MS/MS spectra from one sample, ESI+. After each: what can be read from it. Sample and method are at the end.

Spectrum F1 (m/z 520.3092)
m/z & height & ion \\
81.070 & 12 & C6H9+ \\
93.070 & 9 & C7H9+ \\
95.086 & 16 & C7H11+ \\
97.101 & 13 & C7H13+ \\
109.101 & 15 & C8H13+ \\
121.101 & 9 & C9H13+ \\
126.022 & 57 & C2H8NO3S+ \\
135.117 & 9 & C10H15+ \\
145.101 & 11 & C11H13+ \\
147.117 & 10 & C11H15+ \\
148.004 & 100 &  \\
159.117 & 14 & C12H15+ \\
161.133 & 13 & C12H17+ \\
211.148 & 12 &  \\
253.195 & 31 &  \\
269.190 & 33 & C19H25O+ \\
349.290 & 10 &  \\
367.301 & 14 &  \\
377.285 & 30 & C22H42NaOS+ \\
395.254 & 12 &  \\
395.296 & 32 & C22H44NaO2S+ \\
484.249 & 9 &  \\
Best ion formula, uncertain: C27H47NNaO5S+. This scan alone may not settle the call. RT 4.3 min.

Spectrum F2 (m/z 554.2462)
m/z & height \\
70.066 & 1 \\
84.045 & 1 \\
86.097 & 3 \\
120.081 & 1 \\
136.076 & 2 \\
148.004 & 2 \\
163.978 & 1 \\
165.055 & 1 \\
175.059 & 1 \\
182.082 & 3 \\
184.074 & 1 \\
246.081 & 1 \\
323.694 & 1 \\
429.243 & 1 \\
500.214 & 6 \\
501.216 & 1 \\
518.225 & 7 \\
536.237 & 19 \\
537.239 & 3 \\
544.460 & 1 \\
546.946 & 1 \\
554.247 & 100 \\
Mass differences fit H2O to 536.237, 2 H2O to 518.225, 3 H2O to 500.214. Low-mass fragments fit 136.076 C8H10NO+, 86.097 C5H12N+, 70.066 C4H8N+. Formula: undetermined. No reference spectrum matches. RT 4.4 min.

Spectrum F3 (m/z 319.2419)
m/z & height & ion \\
81.070 & 7 & C6H9+ \\
87.044 & 6 &  \\
95.086 & 5 & C7H11+ \\
105.070 & 4 & C8H9+ \\
115.040 & 4 &  \\
119.086 & 4 & C9H11+ \\
131.086 & 7 & C10H11+ \\
135.117 & 5 & C10H15+ \\
143.086 & 4 & C11H11+ \\
157.102 & 5 & C12H13+ \\
165.091 & 12 &  \\
171.117 & 5 & C13H15+ \\
199.113 & 4 &  \\
209.133 & 39 & C16H17+ \\
210.136 & 3 &  \\
223.149 & 5 & C17H19+ (loss of C7H12) \\
241.197 & 4 &  \\
249.166 & 4 &  \\
275.201 & 4 &  \\
283.208 & 5 &  \\
301.216 & 19 &  \\
319.243 & 100 & precursor \\
Best ion formula, uncertain: C24H31+. This scan alone may not settle the call. RT 4.4 min.

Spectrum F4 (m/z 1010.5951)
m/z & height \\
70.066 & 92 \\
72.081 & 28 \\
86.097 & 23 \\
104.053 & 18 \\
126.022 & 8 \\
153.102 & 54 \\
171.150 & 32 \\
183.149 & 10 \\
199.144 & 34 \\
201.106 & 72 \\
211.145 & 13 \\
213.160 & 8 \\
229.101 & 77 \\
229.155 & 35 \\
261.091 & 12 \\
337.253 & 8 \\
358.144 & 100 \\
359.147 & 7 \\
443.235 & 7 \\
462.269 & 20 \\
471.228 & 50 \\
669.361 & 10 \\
Low-mass fragments fit 171.150 C9H19N2O+, 153.102 C8H13N2O+, 86.097 C5H12N+, 72.081 C4H10N+, 70.066 C4H8N+. Possible markers: 86.097 (leucine or isoleucine immonium), 70.066 (proline immonium). Formula: undetermined. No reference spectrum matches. RT 4.1 min.

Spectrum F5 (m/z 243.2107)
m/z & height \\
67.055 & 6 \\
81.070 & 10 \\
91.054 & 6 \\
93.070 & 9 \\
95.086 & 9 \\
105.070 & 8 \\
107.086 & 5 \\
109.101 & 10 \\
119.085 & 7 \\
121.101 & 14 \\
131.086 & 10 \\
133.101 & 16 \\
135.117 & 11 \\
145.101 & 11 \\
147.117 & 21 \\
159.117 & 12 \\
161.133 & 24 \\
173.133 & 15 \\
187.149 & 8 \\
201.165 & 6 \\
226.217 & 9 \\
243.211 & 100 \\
Mass differences fit C3H6 to 201.165, C4H8 to 187.149. Low-mass fragments fit 173.133 C13H17+, 161.133 C12H17+, 159.117 C12H15+, 147.117 C11H15+, 145.101 C11H13+, 135.117 C10H15+, 133.101 C10H13+, 131.086 C10H11+, 121.101 C9H13+, 119.085 C9H11+, 109.101 C8H13+, 107.086 C8H11+, 105.070 C8H9+, 95.086 C7H11+, 93.070 C7H9+, 91.054 C7H7+, 81.070 C6H9+, 67.055 C5H7+. Possible markers: 91.054 (benzyl or tropylium). Formula: undetermined. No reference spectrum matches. RT 4.3 min.

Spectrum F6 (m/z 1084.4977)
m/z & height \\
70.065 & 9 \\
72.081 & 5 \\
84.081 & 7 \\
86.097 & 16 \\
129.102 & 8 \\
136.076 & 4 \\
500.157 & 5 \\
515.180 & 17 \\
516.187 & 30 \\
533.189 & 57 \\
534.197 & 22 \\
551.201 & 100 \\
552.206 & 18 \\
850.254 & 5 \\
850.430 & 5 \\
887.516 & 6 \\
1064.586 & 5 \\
Low-mass fragments fit 86.097 C5H12N+, 84.081 C5H10N+, 72.081 C4H10N+, 70.065 C4H8N+. Possible markers: 86.097 (leucine or isoleucine immonium). Formula: undetermined. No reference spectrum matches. RT 4.1 min.

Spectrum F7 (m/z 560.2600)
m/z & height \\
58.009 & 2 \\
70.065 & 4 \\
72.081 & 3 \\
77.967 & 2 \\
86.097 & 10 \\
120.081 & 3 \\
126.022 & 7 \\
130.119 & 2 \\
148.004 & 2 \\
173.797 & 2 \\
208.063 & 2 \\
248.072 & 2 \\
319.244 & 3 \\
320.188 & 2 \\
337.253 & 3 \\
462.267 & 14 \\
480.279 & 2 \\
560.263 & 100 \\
Low-mass fragments fit 120.081 C8H10N+, 86.097 C5H12N+, 72.081 C4H10N+, 70.065 C4H8N+. Possible markers: 120.081 (phenylalanine immonium), 86.097 (leucine or isoleucine immonium), 70.065 (proline immonium). Formula: undetermined. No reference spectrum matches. RT 4.3 min.

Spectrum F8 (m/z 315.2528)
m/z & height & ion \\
67.055 & 29 & C5H7+ \\
69.070 & 21 & C5H9+ \\
81.070 & 53 & C6H9+ \\
83.086 & 11 & C6H11+ \\
85.029 & 100 & C4H5O2+ \\
93.070 & 7 & C7H9+ \\
95.086 & 75 & C7H11+ \\
105.070 & 6 & C8H9+ \\
107.086 & 10 & C8H11+ \\
109.101 & 41 & C8H13+ \\
121.101 & 20 & C9H13+ \\
123.117 & 18 & C9H15+ \\
126.022 & 7 &  \\
133.101 & 16 & C10H13+ \\
135.117 & 26 & C10H15+ \\
145.102 & 7 & C11H13+ \\
147.117 & 24 & C11H15+ \\
161.133 & 15 & C12H17+ \\
165.128 & 8 & C11H17O+ \\
189.127 & 18 &  \\
261.222 & 23 & C18H29O+ (loss of 3 H2O) \\
279.232 & 62 & C18H31O2+ (loss of 2 H2O) \\
Likely formula C18H34O4 ([M+H]+, ion C18H35O4+). RT 4.3 min.

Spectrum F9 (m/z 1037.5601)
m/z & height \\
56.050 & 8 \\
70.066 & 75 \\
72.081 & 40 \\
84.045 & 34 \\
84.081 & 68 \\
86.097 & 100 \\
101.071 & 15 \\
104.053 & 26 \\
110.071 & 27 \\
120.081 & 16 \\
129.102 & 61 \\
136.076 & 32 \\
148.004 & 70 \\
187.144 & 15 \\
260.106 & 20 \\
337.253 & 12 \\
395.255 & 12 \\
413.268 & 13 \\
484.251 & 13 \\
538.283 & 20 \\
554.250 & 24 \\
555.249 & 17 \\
Low-mass fragments fit 136.076 C8H10NO+, 120.081 C8H10N+, 110.071 C5H8N3+, 101.071 C4H9N2O+, 86.097 C5H12N+, 84.081 C5H10N+, 84.045 C4H6NO+, 72.081 C4H10N+, 70.066 C4H8N+, 56.050 C3H6N+. Possible markers: 136.076 (tyrosine immonium), 120.081 (phenylalanine immonium), 110.071 (histidine immonium). Formula: undetermined. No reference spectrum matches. RT 4.2 min.

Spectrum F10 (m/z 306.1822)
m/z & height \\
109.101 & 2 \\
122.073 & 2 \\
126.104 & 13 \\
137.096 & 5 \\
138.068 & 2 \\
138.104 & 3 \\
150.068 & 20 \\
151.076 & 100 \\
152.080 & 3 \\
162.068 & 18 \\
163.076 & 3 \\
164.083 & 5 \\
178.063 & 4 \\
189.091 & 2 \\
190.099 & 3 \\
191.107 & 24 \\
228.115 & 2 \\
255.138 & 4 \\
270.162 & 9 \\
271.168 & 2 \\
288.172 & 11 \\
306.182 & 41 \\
Mass differences fit H2O to 288.172. Formula candidates: C16H24N3O3+ 0.37. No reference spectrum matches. RT 4.2 min.

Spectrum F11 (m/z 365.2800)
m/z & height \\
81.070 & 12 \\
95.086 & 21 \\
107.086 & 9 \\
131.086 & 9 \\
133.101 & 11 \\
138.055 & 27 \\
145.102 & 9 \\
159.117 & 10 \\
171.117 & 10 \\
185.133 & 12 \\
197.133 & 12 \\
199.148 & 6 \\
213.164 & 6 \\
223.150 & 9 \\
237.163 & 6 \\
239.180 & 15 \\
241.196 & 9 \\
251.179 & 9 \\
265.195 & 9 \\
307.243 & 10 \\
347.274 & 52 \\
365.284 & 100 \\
Low-mass fragments fit 171.117 C13H15+, 159.117 C12H15+, 145.102 C11H13+, 138.055 C7H8NO2+, 133.101 C10H13+, 131.086 C10H11+, 107.086 C8H11+, 95.086 C7H11+, 81.070 C6H9+. Formula: undetermined. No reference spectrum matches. RT 4.4 min.

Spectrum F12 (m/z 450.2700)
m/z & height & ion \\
81.070 & 23 & C6H9+ \\
95.086 & 26 & C7H11+ \\
107.086 & 29 & C8H11+ \\
109.101 & 21 & C8H13+ \\
119.086 & 18 & C9H11+ \\
121.101 & 22 & C9H13+ \\
126.022 & 77 & C2H8NO3S+ \\
133.102 & 21 & C10H13+ \\
135.117 & 45 & C10H15+ \\
147.117 & 61 & C11H15+ \\
149.133 & 27 & C11H17+ \\
159.118 & 16 & C12H15+ \\
161.133 & 78 & C12H17+ \\
173.133 & 18 & C13H17+ \\
175.148 & 27 & C13H19+ \\
177.128 & 26 & C12H17O+ \\
201.164 & 52 & C15H21+ \\
257.156 & 16 &  \\
283.242 & 41 & C21H31+ \\
307.242 & 32 & C23H31+ \\
325.252 & 67 & C23H33O+ \\
450.267 & 100 & precursor \\
[M+H-2H2O]+ of C25H43NO6S; a weak lead is CC(CC(=O)NCCS(=O)(=O)O)C1CCC2C3C(O)CC4CC(O)CCC4(C)C3CCC12C or something close to it. RT 4.1 min.

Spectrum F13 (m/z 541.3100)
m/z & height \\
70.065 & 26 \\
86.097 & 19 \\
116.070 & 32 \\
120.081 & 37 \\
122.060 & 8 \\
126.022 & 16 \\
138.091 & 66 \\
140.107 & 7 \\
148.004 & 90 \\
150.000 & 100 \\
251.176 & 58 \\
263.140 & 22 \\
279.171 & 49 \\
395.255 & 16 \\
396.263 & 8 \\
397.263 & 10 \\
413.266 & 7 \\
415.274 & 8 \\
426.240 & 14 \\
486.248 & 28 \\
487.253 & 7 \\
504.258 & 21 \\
Low-mass fragments fit 140.107 C8H14NO+, 138.091 C8H12NO+, 122.060 C7H8NO+, 120.081 C8H10N+, 116.070 C5H10NO2+, 86.097 C5H12N+, 70.065 C4H8N+. Possible markers: 120.081 (phenylalanine immonium), 86.097 (leucine or isoleucine immonium), 70.065 (proline immonium). Formula: undetermined. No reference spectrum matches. RT 4.3 min.

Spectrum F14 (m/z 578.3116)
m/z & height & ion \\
70.066 & 19 & C4H8N+ \\
72.081 & 15 & C4H10N+ \\
86.097 & 30 & C5H12N+ \\
95.086 & 5 & C7H11+ \\
129.102 & 6 &  \\
148.004 & 100 &  \\
159.117 & 5 & C12H15+ \\
212.073 & 5 &  \\
229.207 & 4 &  \\
402.208 & 22 & C21H33NNaO3S+ \\
416.294 & 24 &  \\
524.282 & 39 &  \\
525.288 & 6 &  \\
542.290 & 68 &  \\
543.298 & 6 &  \\
560.301 & 42 & C29H47NNaO6S+ (loss of H2O) \\
578.319 & 35 & precursor \\
Best ion formula, uncertain: C29H49NNaO7S+. This scan alone may not settle the call. RT 4.4 min.

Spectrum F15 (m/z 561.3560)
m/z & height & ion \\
70.065 & 14 & C4H8N+ \\
72.081 & 6 & C4H10N+ \\
84.044 & 4 & C4H6NO+ \\
86.097 & 24 & C5H12N+ \\
120.081 & 5 & C8H10N+ \\
126.022 & 41 & C2H8NO3S+ \\
159.117 & 11 & C12H15+ \\
185.133 & 4 & C14H17+ \\
199.149 & 11 & C15H19+ \\
208.064 & 13 & C7H14NO4S+ \\
209.133 & 15 &  \\
213.164 & 7 & C16H21+ \\
221.037 & 3 &  \\
227.143 & 19 & C16H19O+ \\
227.180 & 7 & C17H23+ \\
319.244 & 26 &  \\
337.253 & 44 & C16H37N2O3S+ \\
338.255 & 6 &  \\
462.268 & 100 & C26H40NO4S+ (loss of C2H13NO3) \\
463.271 & 22 &  \\
480.280 & 13 & C26H42NO5S+ (loss of C2H11NO2) \\
498.287 & 4 &  \\
Likely formula C28H49NO7S ([M+NH4]+, ion C28H53N2O7S+). RT 4.3 min.

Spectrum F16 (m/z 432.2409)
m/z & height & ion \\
69.070 & 6 & C5H9+ \\
72.081 & 6 & C4H10N+ \\
81.070 & 6 & C6H9+ \\
86.096 & 12 & C5H12N+ \\
88.039 & 100 & C3H6NO2+ \\
95.086 & 14 & C7H11+ \\
109.101 & 13 & C8H13+ \\
119.086 & 6 & C9H11+ \\
121.101 & 6 & C9H13+ \\
122.027 & 23 & C3H8NO2S+ \\
125.097 & 27 & C8H13O+ \\
133.101 & 7 & C10H13+ \\
135.117 & 6 & C10H15+ \\
146.027 & 32 & C5H8NO2S+ \\
147.118 & 7 & C11H15+ \\
151.112 & 6 & C10H15O+ \\
159.117 & 7 & C12H15+ \\
173.119 & 6 &  \\
211.133 & 6 & C12H19O3+ \\
293.211 & 23 & C18H29O3+ \\
414.232 & 6 & C21H36NO5S+ (loss of H2O) \\
432.241 & 6 & precursor \\
Best ion formula, uncertain: C21H38NO6S+. This scan alone may not settle the call. RT 4.4 min.

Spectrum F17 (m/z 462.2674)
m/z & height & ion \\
81.070 & 9 & C6H9+ \\
107.086 & 10 & C8H11+ \\
126.022 & 100 & C2H8NO3S+ \\
133.101 & 9 & C10H13+ \\
145.101 & 10 & C11H13+ \\
147.117 & 9 & C11H15+ \\
157.101 & 10 & C12H13+ \\
159.117 & 20 & C12H15+ \\
185.133 & 12 & C14H17+ \\
199.148 & 21 & C15H19+ \\
208.064 & 26 & C7H14NO4S+ \\
209.133 & 36 & C16H17+ \\
211.148 & 10 & C16H19+ \\
213.164 & 18 & C16H21+ \\
225.164 & 9 & C17H21+ \\
227.144 & 33 & C16H19O+ \\
227.179 & 15 &  \\
241.195 & 9 & C18H25+ \\
319.242 & 44 & C24H31+ \\
337.253 & 77 & C24H33O+ \\
338.256 & 8 &  \\
462.268 & 72 & precursor \\
Best ion formula, uncertain: C26H40NO4S+. RT 4.4 min.

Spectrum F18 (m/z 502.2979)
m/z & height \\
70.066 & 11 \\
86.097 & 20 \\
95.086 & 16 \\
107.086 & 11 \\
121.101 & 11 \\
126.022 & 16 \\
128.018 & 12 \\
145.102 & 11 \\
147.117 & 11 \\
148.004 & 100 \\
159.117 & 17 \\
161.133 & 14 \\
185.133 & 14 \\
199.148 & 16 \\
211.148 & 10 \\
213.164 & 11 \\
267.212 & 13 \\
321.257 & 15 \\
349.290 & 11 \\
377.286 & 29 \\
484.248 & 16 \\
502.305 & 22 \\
Low-mass fragments fit 161.133 C12H17+, 159.117 C12H15+, 147.117 C11H15+, 145.102 C11H13+, 121.101 C9H13+, 107.086 C8H11+, 95.086 C7H11+, 86.097 C5H12N+, 70.066 C4H8N+. Possible markers: 86.097 (leucine or isoleucine immonium). Formula: undetermined. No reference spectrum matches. RT 4.3 min.

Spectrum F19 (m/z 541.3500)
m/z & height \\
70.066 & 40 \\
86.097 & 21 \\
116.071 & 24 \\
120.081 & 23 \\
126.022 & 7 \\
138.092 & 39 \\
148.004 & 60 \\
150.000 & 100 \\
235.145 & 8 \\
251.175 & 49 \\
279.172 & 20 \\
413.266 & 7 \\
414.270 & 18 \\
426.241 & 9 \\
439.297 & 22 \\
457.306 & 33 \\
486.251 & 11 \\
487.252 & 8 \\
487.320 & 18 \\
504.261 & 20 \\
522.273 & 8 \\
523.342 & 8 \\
Mass differences fit 3 H2O to 487.320. Low-mass fragments fit 138.092 C8H12NO+, 120.081 C8H10N+, 116.071 C5H10NO2+, 86.097 C5H12N+, 70.066 C4H8N+. Possible markers: 120.081 (phenylalanine immonium), 86.097 (leucine or isoleucine immonium), 70.066 (proline immonium). Formula: undetermined. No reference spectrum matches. RT 4.4 min.

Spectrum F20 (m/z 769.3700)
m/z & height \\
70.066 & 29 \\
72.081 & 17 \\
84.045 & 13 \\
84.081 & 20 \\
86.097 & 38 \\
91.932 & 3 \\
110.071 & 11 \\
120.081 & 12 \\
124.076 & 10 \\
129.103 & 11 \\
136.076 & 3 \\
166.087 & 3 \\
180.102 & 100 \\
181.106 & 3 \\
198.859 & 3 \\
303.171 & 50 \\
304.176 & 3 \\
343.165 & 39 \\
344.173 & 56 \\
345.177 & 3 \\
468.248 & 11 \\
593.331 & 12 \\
Low-mass fragments fit 120.081 C8H10N+, 110.071 C5H8N3+, 86.097 C5H12N+, 84.081 C5H10N+, 84.045 C4H6NO+, 72.081 C4H10N+, 70.066 C4H8N+. Possible markers: 86.097 (leucine or isoleucine immonium), 84.081 (lysine or pipecolate immonium), 70.066 (proline immonium). Formula: undetermined. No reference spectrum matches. RT 4.3 min.

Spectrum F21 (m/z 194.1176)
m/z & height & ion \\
58.066 & 21 & C3H8N+ \\
67.055 & 1 &  \\
81.034 & 3 & C5H5O+ \\
81.070 & 4 & C6H9+ \\
93.070 & 1 &  \\
95.050 & 1 &  \\
95.086 & 1 &  \\
105.070 & 1 &  \\
107.050 & 4 & C7H7O+ (loss of C4H9NO) \\
133.102 & 1 &  \\
135.044 & 67 & C8H7O2+ (loss of C3H9N) \\
135.118 & 1 &  \\
136.048 & 1 &  \\
148.978 & 1 &  \\
159.117 & 1 &  \\
165.070 & 1 &  \\
178.079 & 1 &  \\
179.086 & 10 &  \\
194.119 & 100 & precursor \\
[M]+ of C11H16NO2; best candidate, uncertain: (4-carboxyphenyl)methyl-trimethylazanium, C[N+](C)(C)Cc1ccc(C(=O)O)cc1. RT 4.3 min.
Ranked candidates for C11H16NO2 [M]+: (4-carboxyphenyl)methyl-trimethylazanium, C[N+](C)(C)Cc1ccc(C(=O)O)cc1 (0.56); (3-carboxyphenyl)methyl-trimethylazanium, C[N+](C)(C)Cc1cccc(C(=O)O)c1 (0.06); not listed (0.38)

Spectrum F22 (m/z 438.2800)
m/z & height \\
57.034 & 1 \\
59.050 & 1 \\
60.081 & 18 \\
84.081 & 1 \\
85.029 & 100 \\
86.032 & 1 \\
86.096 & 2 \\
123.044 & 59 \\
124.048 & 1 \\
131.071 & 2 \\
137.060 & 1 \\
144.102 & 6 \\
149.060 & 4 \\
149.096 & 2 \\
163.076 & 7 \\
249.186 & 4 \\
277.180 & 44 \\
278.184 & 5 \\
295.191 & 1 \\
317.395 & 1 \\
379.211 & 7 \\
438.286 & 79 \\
Low-mass fragments fit 144.102 C7H14NO2+, 123.044 C7H7O2+, 85.029 C4H5O2+, 60.081 C3H10N+. Possible markers: 85.029 (the acylcarnitine marker). Formula: undetermined. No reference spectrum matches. RT 4.2 min.

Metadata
Organism: Mus musculus
Instrument: Q Exactive
This injection: material: jejunum; extract: methanol-water (1:1); method: reverse phase C18, positive ESI, Q Exactive
Data set: ABX 3D Mouse Plates 1-16
Repository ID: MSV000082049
